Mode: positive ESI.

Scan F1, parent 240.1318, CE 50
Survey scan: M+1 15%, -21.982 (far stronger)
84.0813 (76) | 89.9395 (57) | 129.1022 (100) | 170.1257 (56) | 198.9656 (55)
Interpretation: [M+Na]+ of C9H19N3O3; a weak lead is lysyl-alanine, CC(NC(=O)C(N)CCCCN)C(=O)O or something close to it. Class: Carboxylic acids and derivatives. Another ion of the same compound would help confirm this. Elutes at 14.0 min.
Annotated peaks: m/z 170.1257 C6H17N3NaO+ (loss of C3H2O2); m/z 129.1022 C6H13N2O+; m/z 84.0813 C5H10N+

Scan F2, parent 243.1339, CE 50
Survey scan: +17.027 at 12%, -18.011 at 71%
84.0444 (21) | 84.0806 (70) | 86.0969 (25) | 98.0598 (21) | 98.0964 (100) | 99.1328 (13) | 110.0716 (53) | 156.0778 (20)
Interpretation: The ion is C11H19N2O4+. A better scan would help confirm this. Elutes at 14.0 min.
Annotated peaks: m/z 98.0964 C6H12N+; m/z 98.0598 C5H8NO+; m/z 86.0969 C5H12N+; m/z 84.0806 C5H10N+; m/z 84.0444 C4H6NO+

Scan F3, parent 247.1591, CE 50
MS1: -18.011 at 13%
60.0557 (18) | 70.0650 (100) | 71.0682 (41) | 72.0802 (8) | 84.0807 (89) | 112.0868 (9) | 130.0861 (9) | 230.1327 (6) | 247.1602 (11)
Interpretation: Ion C9H20N5O3+, likely [M+H]+ of C9H19N5O3; structure open. What was isolated is the M+1 isotope of that ion. Elutes at 14.0 min.

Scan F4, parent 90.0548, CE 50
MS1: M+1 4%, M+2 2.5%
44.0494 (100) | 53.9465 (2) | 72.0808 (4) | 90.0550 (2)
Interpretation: Ion C3H8NO2+, likely [M+H]+ of C3H7NO2; structure open. Elutes at 14.0 min.
Annotated peaks: m/z 90.0550 precursor; m/z 44.0494 C2H6N+ (loss of CH2O2)
Candidates for C3H7NO2 [M+H]+, with the chance of each: Alanine, CC(N)C(=O)O (0.34); Sarcosine, CNCC(=O)O (0.04); beta-Alanine, NCCC(=O)O (0.04); none of these (0.58)

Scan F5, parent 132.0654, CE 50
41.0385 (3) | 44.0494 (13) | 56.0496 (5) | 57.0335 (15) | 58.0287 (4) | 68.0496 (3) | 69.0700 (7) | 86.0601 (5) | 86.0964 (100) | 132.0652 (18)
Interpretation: The ion is C5H10NO3+. Much of the strong signal is not assigned to this ion. The spectrum may be mixed. Elutes at 14.0 min.

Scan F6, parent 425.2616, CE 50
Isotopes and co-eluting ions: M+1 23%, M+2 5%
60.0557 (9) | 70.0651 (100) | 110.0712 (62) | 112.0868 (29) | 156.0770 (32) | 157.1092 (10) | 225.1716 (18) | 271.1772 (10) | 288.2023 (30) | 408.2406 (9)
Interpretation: [M+H]+ of C18H32N8O4; a weak lead is CC(C)CC(NC(=O)C(N)CCCN=C(N)N)C(=O)NC(Cc1cnc[nH]1)C(=O)O or something close to it. Class: Polypeptides. Elutes at 14.0 min.
Annotated peaks: m/z 288.2023 C12H26N5O3+; m/z 271.1772 C12H23N4O3+; m/z 225.1716 C11H21N4O+; m/z 157.1092 C6H13N4O+; m/z 156.0770 C6H10N3O2+; m/z 112.0868 C5H10N3+; m/z 110.0712 C5H8N3+; m/z 70.0651 C4H8N+
Candidates for C18H32N8O4 [M+H]+, with the chance of each: CC(C)CC(NC(=O)C(N)CCCN=C(N)N)C(=O)NC(Cc1cnc[nH]1)C(=O)O (0.13); CCC(C)C(NC(=O)C(N)CCCN=C(N)N)C(=O)NC(Cc1cnc[nH]1)C(=O)O (0.06); none of these (0.81)

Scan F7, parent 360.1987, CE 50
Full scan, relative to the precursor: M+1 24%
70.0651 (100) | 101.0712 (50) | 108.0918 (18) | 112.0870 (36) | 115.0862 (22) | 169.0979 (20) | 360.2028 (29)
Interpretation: Ion C13H26N7O5+, likely [M+H]+ of C13H25N7O5; structure open. Class: Polypeptides. A better scan would help confirm this. Elutes at 14.0 min.
Annotated peaks: m/z 360.2028 precursor; m/z 169.0979 C8H13N2O2+; m/z 115.0862 C5H11N2O+; m/z 112.0870 C5H10N3+; m/z 101.0712 C4H9N2O+; m/z 70.0651 C4H8N+

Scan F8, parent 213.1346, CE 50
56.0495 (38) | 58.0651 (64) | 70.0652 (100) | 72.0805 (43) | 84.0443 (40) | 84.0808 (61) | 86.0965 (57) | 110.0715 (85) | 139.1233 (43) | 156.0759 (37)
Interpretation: Best ion formula, uncertain: C9H17N4O2+. Class: Carboxylic acids and derivatives. The spectrum may be mixed. Elutes at 14.0 min.
Annotated peaks: m/z 156.0759 C6H10N3O2+ (loss of C3H7N); m/z 139.1233 C8H15N2+ (loss of CH2N2O2); m/z 110.0715 C5H8N3+; m/z 86.0965 C5H12N+; m/z 84.0808 C5H10N+; m/z 84.0443 C4H6NO+; m/z 72.0805 C4H10N+; m/z 70.0652 C4H8N+; m/z 58.0651 C3H8N+; m/z 56.0495 C3H6N+

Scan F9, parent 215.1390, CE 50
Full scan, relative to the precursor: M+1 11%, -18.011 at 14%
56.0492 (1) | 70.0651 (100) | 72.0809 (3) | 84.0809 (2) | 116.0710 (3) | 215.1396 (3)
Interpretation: [M+H]+ of C10H18N2O3; probably H-Pro-Val-OH, CC(C)C(NC(=O)C1CCCN1)C(=O)O or a near isomer. Elutes at 14.0 min.
Annotated peaks: m/z 215.1396 precursor; m/z 70.0651 C4H8N+
Candidates for C10H18N2O3 [M+H]+, with the chance of each: H-Pro-Val-OH, CC(C)C(NC(=O)C1CCCN1)C(=O)O (0.78); none of these (0.22)

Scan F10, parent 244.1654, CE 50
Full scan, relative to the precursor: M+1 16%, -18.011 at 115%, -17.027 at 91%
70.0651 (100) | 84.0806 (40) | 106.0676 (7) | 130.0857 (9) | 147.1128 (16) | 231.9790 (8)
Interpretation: [M+H]+ of C11H21N3O3; a weak lead is Lysylproline, NCCCCC(N)C(=O)N1CCCC1C(=O)O or something close to it. Class: Carboxylic acids and derivatives. Elutes at 14.0 min.
Annotated peaks: m/z 147.1128 C6H15N2O2+ (loss of C5H7NO); m/z 130.0857 C6H12NO2+; m/z 84.0806 C5H10N+; m/z 70.0651 C4H8N+
Candidates for C11H21N3O3 [M+H]+, with the chance of each: Lysylproline, NCCCCC(N)C(=O)N1CCCC1C(=O)O (0.16); prolyllysine, NCCCCC(NC(=O)C1CCCN1)C(=O)O (0.14); none of these (0.70)

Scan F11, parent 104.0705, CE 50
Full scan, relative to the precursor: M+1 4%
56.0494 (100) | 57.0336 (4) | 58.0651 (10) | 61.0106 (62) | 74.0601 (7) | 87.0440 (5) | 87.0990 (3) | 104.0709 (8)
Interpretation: Ion C4H10NO2+, likely [M+H]+ of C4H9NO2; structure open. Elutes at 14.0 min.
Annotated peaks: m/z 104.0709 precursor; m/z 87.0440 C4H7O2+ (loss of NH3); m/z 74.0601 C3H8NO+ (loss of CH2O); m/z 58.0651 C3H8N+ (loss of CH2O2); m/z 57.0336 C3H5O+ (loss of CH5NO); m/z 56.0494 C3H6N+ (loss of CH4O2)
Candidates for C4H9NO2 [M+H]+, with the chance of each: (3-aminooxetan-3-yl)methanol, NC1(CO)COC1 (0.11); none of these (0.89)

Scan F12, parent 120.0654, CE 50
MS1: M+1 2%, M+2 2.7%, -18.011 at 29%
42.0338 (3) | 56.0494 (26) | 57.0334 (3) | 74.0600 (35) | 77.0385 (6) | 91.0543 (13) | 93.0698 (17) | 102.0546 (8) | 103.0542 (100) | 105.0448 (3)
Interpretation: The ion is C4H10NO3+. Elutes at 14.0 min.

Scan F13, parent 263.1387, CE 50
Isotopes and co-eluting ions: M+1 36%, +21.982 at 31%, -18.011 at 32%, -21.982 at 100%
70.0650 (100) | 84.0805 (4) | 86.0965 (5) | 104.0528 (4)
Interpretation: Ion C14H19N2O3+, likely [M+H]+ of C14H18N2O3; structure open. A better scan would help confirm this. Elutes at 14.0 min.
Annotated peaks: m/z 86.0965 C5H12N+; m/z 84.0805 C5H10N+; m/z 70.0650 C4H8N+

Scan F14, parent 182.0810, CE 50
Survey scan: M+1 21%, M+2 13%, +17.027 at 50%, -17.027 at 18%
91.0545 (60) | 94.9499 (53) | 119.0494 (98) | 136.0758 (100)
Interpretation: Ion C9H12NO3+, likely [M+H]+ of C9H11NO3; structure open. Elutes at 14.0 min.
Annotated peaks: m/z 136.0758 C8H10NO+ (loss of CH2O2); m/z 119.0494 C8H7O+ (loss of CH5NO2); m/z 91.0545 C7H7+ (loss of C2H5NO3)
Candidates for C9H11NO3 [M+H]+, with the chance of each: 3-Hydroxyphenylalanine, NC(Cc1cccc(O)c1)C(=O)O (0.30); o-Tyrosine, NC(Cc1ccccc1O)C(=O)O (0.05); none of these (0.65)

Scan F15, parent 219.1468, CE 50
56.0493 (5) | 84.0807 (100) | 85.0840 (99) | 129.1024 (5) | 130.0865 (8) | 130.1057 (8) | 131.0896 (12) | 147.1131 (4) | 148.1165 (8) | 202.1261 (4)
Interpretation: Low-mass fragments fit 130.0865 C6H12NO2+, 84.0807 C5H10N+, 56.0493 C3H6N+. Commonly read as 84.0807 (lysine or pipecolate immonium), though other structures fit. No confident formula. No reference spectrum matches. The spectrum may be mixed. Elutes at 14.0 min.

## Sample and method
Sample origin: Escherichia coli
Instrument: Thermo Orbitrap Exploris 240
Time: 4 h
Material: culture supernatant
Dose: 4x MIC
Strain: clinical isolate
Dataset: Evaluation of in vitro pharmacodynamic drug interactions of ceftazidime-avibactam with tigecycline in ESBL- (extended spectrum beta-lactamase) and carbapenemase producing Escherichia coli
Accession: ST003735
